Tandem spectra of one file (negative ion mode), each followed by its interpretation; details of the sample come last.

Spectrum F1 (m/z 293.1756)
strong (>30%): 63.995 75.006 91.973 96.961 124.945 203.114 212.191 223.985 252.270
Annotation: Ion formula probably C17H25O4-. A better scan would help confirm this. Much of the strong signal is not assigned to this ion. RT 31.7 min. CE 53.

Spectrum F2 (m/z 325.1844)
strong (>30%): 79.958 119.052 183.013 [C8H7O3S-] 325.184 [C18H29O3S- (precursor)]
medium (5-30%): 220.942 285.134
Annotation: Ion formula probably C18H29O3S-. RT 31.8 min. CE 53.
Structure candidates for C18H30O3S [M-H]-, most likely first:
2-dodecylbenzenesulfonic acid, CCCCCCCCCCCCc1ccccc1S(=O)(=O)O: 30%
something else: 70%

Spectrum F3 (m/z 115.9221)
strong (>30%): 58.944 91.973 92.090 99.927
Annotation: Reads as inorganic or metal-containing ion. RT 31.8 min. CE 53.

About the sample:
Source: Rattus norvegicus
Acquired on: Thermo Q Exactive Orbitrap
Preparation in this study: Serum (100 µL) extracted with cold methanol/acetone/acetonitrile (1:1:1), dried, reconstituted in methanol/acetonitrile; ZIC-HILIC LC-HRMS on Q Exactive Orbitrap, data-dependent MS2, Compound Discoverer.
Study design: Untargeted serum metabolomics of rats tested the effect of chronic social isolation, a depression model, and of chronic fluoxetine treatment. Group-housed control and isolated rats received fluoxetine or saline vehicle for 3 weeks.
Time: 3 weeks treatment
Health: control (group housed)
Treatment: vehicle (saline)
Material: serum
Data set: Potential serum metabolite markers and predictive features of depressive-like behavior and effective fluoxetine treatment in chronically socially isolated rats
